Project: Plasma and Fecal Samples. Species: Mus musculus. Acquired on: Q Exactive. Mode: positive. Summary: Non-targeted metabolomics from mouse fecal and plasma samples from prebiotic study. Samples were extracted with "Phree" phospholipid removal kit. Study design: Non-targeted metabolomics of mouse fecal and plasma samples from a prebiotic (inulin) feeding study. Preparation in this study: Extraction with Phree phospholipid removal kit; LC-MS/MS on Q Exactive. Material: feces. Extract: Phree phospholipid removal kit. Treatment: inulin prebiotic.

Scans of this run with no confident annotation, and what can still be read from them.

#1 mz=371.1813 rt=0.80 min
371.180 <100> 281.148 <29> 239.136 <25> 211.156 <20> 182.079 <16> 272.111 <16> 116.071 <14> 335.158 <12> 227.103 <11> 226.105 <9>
Low-mass fragments fit 116.071 C5H10NO2+. No formula scored well. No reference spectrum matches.

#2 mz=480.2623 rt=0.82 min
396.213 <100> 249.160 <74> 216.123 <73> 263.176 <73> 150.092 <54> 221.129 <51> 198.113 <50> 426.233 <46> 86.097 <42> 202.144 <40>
Precursor loses 3 H2O to 426.233. Low-mass fragments fit 86.097 C5H12N+. No formula scored well. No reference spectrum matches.

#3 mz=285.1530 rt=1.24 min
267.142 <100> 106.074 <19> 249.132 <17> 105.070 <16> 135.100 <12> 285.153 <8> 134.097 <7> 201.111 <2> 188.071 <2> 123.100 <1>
Composition C14H22NO5+; not identified further. The selected precursor is its M+1 isotope peak.

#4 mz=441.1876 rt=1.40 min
405.166 <100>(C20H25N2O7+ (2 H2O lost)) 357.145 <88>(C19H21N2O5+ (CH8O4 lost)) 280.118 <45>(C14H18NO5+) 116.071 <32>(C5H10NO2+) 279.134 <24>(C14H19N2O4+) 423.176 <22>(C20H27N2O8+ (H2O lost)) 136.076 <22>(C8H10NO+) 114.055 <16>(C5H8NO2+) 214.087 <13>(C13H12NO2+) 262.108 <12>(C14H16NO4+)
C20H29N2O9+; most likely C20H28N2O9 as [M+H]+. No structure assigned.
Structure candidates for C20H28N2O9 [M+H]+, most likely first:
- O=C(CNC(Cc1ccc(O)cc1)C(=O)N1CCCC1C(=O)O)C(O)C(O)C(O)CO (in silico) (0.09)
- O=C(O)C1CCCN1C(=O)C(Cc1ccc(O)cc1)NCC1(O)OC(CO)C(O)C1O (in silico) (0.05)
- none of these (0.86)

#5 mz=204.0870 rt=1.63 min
126.055 <100>(C6H8NO2+ (C2H6O3 lost)) 138.055 <65>(C7H8NO2+ (CH6O3 lost)) 84.045 <53>(C4H6NO+) 204.087 <28>(C8H14NO5+ precursor) 144.066 <27>(C6H10NO3+ (C2H4O2 lost)) 96.045 <16>(C5H6NO+) 186.076 <15>(C8H12NO4+ (H2O lost)) 168.066 <14>(C8H10NO3+ (2 H2O lost)) 186.113 <14> 98.061 <11>(C5H8NO+)
Likely N-acetylglucosamine, CC(=O)NC1C(O)OC(CO)C(O)C1O or a close isomer (C8H15NO6, [M+H-H2O]+).
Structure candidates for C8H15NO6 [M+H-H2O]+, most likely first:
- N-acetylglucosamine, CC(=O)NC1C(O)OC(CO)C(O)C1O (0.22)
- N-Acetyl-D-Mannosamine, CC(=O)NC(C=O)C(O)C(O)C(O)CO (0.05)
- none of these (0.73)

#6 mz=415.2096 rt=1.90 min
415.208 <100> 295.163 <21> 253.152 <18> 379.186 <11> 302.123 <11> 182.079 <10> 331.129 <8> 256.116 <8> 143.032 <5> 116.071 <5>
Low-mass fragments fit 116.071 C5H10NO2+. Formula candidates: C19H31N2O8+ (84% of fragment height). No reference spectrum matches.

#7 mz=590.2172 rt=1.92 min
590.218 <100>(C22H37N3NaO14+ precursor) 519.180 <25>(C19H32N2NaO13+ (C3H5NO lost)) 226.069 <16>(C8H13NNaO5+) 316.101 <16> 387.137 <11>(C14H24N2NaO9+) 429.149 <10>(C16H26N2NaO10+) 152.057 <9> 447.159 <9>(C16H28N2NaO11+) 244.079 <9> 572.206 <6>(C22H35N3NaO13+ (H2O lost))
Ion formula probably C22H37N3NaO14+.
Structure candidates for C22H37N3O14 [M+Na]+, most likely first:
- CC(=O)NC(CO)C(C=O)OC1OC(CO)C(OC2OC(CO)C(O)C(O)C2NC(C)=O)C(O)C1NC(C)=O (0.32)
- (NAG)(NAM)-A, CC(=O)NC1C(OC2C(CO)OC(O)C(NC(C)=O)C2OC(C)C(=O)NC(C)C(=O)O)OC(CO)C(O)C1O (0.11)
- CC(=O)NC(C(=O)O)C(C)OC1OC(COC2OC(CO)C(O)C(O)C2NC(C)=O)C(O)C(O)C1NC(C)=O (0.10)
- none of these (0.47)

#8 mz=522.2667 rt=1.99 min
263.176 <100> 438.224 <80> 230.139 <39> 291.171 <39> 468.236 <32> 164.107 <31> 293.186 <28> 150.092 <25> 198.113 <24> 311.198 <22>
Precursor loses 3 H2O to 468.236. No formula scored well. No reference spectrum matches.

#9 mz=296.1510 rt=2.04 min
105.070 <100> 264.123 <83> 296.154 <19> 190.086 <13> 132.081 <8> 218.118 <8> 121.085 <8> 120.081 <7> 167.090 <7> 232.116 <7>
Low-mass fragments fit 132.081 C9H10N+, 120.081 C8H10N+, 105.070 C8H9+. Formula candidates: C15H22NO5+ (80% of fragment height). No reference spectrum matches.

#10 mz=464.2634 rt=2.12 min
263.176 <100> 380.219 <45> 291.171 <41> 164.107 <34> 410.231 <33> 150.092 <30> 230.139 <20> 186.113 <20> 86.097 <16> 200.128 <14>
Precursor loses 3 H2O to 410.231. Low-mass fragments fit 86.097 C5H12N+. No formula scored well. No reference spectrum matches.

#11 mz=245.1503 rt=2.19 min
158.118 <100>(C8H16NO2+ (C3H5NO2 lost)) 245.150 <86>(C11H21N2O4+ precursor) 145.061 <76>(C5H9N2O3+) 142.123 <75>(C8H16NO+) 105.070 <16>(C8H9+) 76.040 <11>(C2H6NO2+) 114.128 <11>(C7H16N+) 113.035 <9>(C4H5N2O2+) 112.113 <9>(C7H14N+) 86.097 <8>(C5H12N+)
C11H21N2O4+; most likely C11H20N2O4 as [M+H]+. No structure assigned.

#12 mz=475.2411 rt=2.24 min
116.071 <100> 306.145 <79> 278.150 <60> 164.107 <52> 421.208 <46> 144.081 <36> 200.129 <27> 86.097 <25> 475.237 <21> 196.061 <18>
Precursor loses 3 H2O to 421.208. Low-mass fragments fit 144.081 C10H10N+, 116.071 C5H10NO2+, 86.097 C5H12N+. No formula scored well. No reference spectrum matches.

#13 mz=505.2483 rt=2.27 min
421.209 <100> 306.145 <95> 164.107 <78>(C10H14NO+) 116.071 <64>(C5H10NO2+) 278.150 <56>(C14H20N3O3+) 277.191 <48>(C16H25N2O2+) 144.081 <48>(C10H10N+) 86.097 <44>(C5H12N+) 196.061 <41>(C9H10NO4+) 230.139 <31>(C11H20NO4+)
Ion formula probably C21H37N4O10+.

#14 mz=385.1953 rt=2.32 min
385.196 <100>(C16H30N2NaO7+ precursor) 295.163 <27>(C13H24N2NaO4+ (C3H6O3 lost)) 253.152 <26>(C11H22N2NaO3+) 272.111 <14>(C10H19NNaO6+) 182.079 <13>(C7H13NNaO3+) 349.175 <12> 331.129 <9> 86.097 <7>(C5H12N+) 225.172 <6> 269.088 <6>
Ion formula probably C16H30N2NaO7+.

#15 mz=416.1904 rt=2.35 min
236.129 <100>(C13H18NO3+) 398.182 <42>(C19H28NO8+ (H2O lost)) 105.070 <22>(C8H9+) 156.077 <17> 86.097 <17>(C5H12N+) 84.082 <10>(C5H10N+) 110.072 <9> 85.029 <8>(C4H5O2+) 254.136 <6> 129.103 <6>
Ion formula probably C19H30NO9+.

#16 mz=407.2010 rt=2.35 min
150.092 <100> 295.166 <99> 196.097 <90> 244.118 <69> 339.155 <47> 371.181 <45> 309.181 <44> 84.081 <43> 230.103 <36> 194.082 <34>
Precursor loses 2 H2O to 371.181. Low-mass fragments fit 84.081 C5H10N+. Formula candidates: C17H31N2O9+ (92% of fragment height). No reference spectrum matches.

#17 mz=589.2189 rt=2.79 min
589.221 <100>(C23H38N2NaO14+ precursor) 343.166 <49> 296.111 <30>(C12H19NNaO6+) 517.201 <24>(C20H34N2NaO12+ (C3H4O2 lost)) 150.092 <21>(C9H12NO+) 373.176 <21> 499.190 <17>(C20H32N2NaO11+ (C3H6O3 lost)) 386.142 <13>(C15H25NNaO9+) 86.097 <11>(C5H12N+) 226.069 <9>(C8H13NNaO5+)
Ion formula probably C23H38N2NaO14+. This ion alone may not settle the call.

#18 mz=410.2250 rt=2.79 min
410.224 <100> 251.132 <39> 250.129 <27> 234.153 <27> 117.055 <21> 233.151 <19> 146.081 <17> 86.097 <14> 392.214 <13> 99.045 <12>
Precursor loses H2O to 392.214. Low-mass fragments fit 146.081 C6H12NO3+, 117.055 C5H9O3+, 99.045 C5H7O2+, 86.097 C5H12N+. No formula scored well. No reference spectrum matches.

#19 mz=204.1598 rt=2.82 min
144.139 <100>(C8H18NO+ (C2H4O2 lost)) 204.160 <23>(C10H22NO3+ precursor) 186.113 <11> 126.055 <11> 90.056 <10>(C3H8NO2+) 138.055 <7> 84.045 <5>(C4H6NO+) 144.066 <3> 144.102 <2> 126.128 <2>
C10H22NO3+; most likely C10H21NO3 as [M+H]+. No structure assigned.
Structure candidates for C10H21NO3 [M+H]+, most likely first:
- 3-(6-hydroxyhexylamino)butanoic acid, CC(CC(=O)O)NCCCCCCO (0.46)
- none of these (0.54)

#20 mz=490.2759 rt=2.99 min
86.097 <100>(C5H12N+) 263.176 <85>(C15H23N2O2+) 291.171 <64> 311.197 <38>(C16H27N2O4+) 216.123 <37>(C10H18NO4+) 406.234 <36>(C21H32N3O5+ (CH8O4 lost)) 230.139 <34>(C11H20NO4+) 245.186 <29>(C12H25N2O3+) 116.071 <27>(C5H10NO2+) 246.189 <26>
C22H40N3O9+; most likely C22H39N3O9 as [M+H]+. No structure assigned.

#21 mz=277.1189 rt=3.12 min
120.081 <100>(C8H10N+) 231.113 <55>(C13H15N2O2+ (CH2O2 lost)) 259.108 <32>(C14H15N2O3+ (H2O lost)) 217.163 <23> 84.045 <18>(C4H6NO+) 118.069 <17> 186.092 <13>(C12H12NO+ (C2H5NO3 lost)) 260.129 <13> 144.081 <11>(C10H10N+) 277.119 <10>(C14H17N2O4+ precursor)
Tentatively 3-(5-benzyl-3,6-dioxopiperazin-2-yl)propanoic acid, O=C(O)CCC1NC(=O)C(Cc2ccccc2)NC1=O or a related isomer (C14H16N2O4, [M+H]+).
Structure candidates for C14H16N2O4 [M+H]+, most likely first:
- 3-(5-benzyl-3,6-dioxopiperazin-2-yl)propanoic acid, O=C(O)CCC1NC(=O)C(Cc2ccccc2)NC1=O (0.61)
- none of these (0.39)

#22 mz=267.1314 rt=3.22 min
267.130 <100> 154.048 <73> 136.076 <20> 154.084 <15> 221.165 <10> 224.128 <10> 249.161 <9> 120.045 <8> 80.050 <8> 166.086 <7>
Low-mass fragments fit 80.050 C5H6N+. No formula scored well. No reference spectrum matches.

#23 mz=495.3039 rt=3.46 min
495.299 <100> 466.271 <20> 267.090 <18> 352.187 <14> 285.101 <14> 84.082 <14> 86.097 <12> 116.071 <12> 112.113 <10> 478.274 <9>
Low-mass fragments fit 116.071 C5H10NO2+, 112.113 C7H14N+, 86.097 C5H12N+, 84.082 C5H10N+. No formula scored well. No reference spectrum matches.

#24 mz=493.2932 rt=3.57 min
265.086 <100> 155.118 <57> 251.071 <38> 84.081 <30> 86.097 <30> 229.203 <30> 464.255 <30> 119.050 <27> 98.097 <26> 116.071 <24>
Low-mass fragments fit 116.071 C5H10NO2+, 98.097 C6H12N+, 86.097 C5H12N+, 84.081 C5H10N+. No formula scored well. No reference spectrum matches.

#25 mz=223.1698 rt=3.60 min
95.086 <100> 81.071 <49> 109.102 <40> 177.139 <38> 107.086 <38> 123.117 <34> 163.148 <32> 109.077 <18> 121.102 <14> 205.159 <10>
Precursor loses H2O to 205.159, C2H4O2 to 163.148. Low-mass fragments fit 163.148 C12H19+, 123.117 C9H15+, 121.102 C9H13+, 109.102 C8H13+, 107.086 C8H11+, 95.086 C7H11+, 81.071 C6H9+. No formula scored well. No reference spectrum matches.

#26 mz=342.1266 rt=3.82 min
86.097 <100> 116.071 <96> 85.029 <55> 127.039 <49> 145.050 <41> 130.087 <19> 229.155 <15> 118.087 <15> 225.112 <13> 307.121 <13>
Low-mass fragments fit 130.087 C6H12NO2+, 127.039 C6H7O3+, 118.087 C5H12NO2+, 116.071 C5H10NO2+, 86.097 C5H12N+, 85.029 C4H5O2+. No formula scored well. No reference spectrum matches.

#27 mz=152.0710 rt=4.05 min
80.050 <100>(C5H6N+ (C3H4O2 lost)) 106.066 <59>(C7H8N+ (CH2O2 lost)) 152.071 <39>(C8H10NO2+ precursor) 124.076 <19>(C7H10NO+ (CO lost)) 79.055 <2> 96.081 <2>
C8H10NO2+; most likely C8H9NO2 as [M+H]+. No structure assigned.

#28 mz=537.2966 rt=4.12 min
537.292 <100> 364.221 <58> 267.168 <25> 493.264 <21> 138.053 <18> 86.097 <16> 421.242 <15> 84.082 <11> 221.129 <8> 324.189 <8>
Low-mass fragments fit 86.097 C5H12N+, 84.082 C5H10N+. No formula scored well. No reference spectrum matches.

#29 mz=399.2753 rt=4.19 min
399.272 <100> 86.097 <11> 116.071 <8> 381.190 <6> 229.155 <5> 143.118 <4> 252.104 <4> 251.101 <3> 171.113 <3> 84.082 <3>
Low-mass fragments fit 116.071 C5H10NO2+, 86.097 C5H12N+, 84.082 C5H10N+. No formula scored well. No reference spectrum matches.

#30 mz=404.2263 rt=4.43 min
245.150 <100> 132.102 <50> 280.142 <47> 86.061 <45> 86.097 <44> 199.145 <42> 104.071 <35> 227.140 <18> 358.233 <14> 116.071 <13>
Low-mass fragments fit 132.102 C6H14NO2+, 116.071 C5H10NO2+, 104.071 C4H10NO2+, 86.097 C5H12N+, 86.061 C4H8NO+. No formula scored well. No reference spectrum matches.

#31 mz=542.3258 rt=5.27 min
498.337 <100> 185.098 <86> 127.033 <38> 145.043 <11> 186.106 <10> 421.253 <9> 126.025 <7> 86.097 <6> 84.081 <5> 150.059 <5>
Precursor loses CO2 to 498.337. Low-mass fragments fit 86.097 C5H12N+, 84.081 C5H10N+. No formula scored well. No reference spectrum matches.

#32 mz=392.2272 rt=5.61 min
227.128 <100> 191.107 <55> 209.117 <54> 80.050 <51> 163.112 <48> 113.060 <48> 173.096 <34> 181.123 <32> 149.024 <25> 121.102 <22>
Formula candidates: C18H34NO8+ (100% of fragment height). Top candidate: [M+NH4]+ of C18H30O8. If C18H34NO8+: fragments: 227.128 C12H19O4+, 209.117 C12H17O3+, 191.107 C12H15O2+, 181.123 C11H17O2+, 173.096 C12H13O+, 163.112 C11H15O+, 149.024 C8H5O3+, 121.102 C9H13+, 113.060 C6H9O2+. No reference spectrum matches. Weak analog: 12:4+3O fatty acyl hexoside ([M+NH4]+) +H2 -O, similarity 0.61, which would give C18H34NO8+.

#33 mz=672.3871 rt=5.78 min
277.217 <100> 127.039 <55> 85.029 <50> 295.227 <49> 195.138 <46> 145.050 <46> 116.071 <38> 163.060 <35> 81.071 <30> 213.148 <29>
Low-mass fragments fit 127.039 C6H7O3+, 116.071 C5H10NO2+, 85.029 C4H5O2+, 81.071 C6H9+. Formula candidates: C34H59NO10P+ (100% of fragment height). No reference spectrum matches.

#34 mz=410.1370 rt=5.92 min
263.082 <100>(C16H11N2O2+) 309.087 <81>(C17H13N2O4+) 281.092 <50>(C16H13N2O3+) 410.135 <36>(C21H20N3O6+ precursor) 277.216 <26> 392.125 <24>(C21H18N3O5+ (H2O lost)) 295.227 <16> 173.118 <16> 155.107 <8> 190.144 <8>
C21H20N3O6+; most likely C21H19N3O6 as [M+H]+. No structure assigned.
Structure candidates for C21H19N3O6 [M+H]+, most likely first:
- CC(O)C(NC(=O)c1cc2c([nH]c3ccccc32)c(-c2ccc(CO)o2)n1)C(=O)O (in silico) (0.15)
- none of these (0.85)
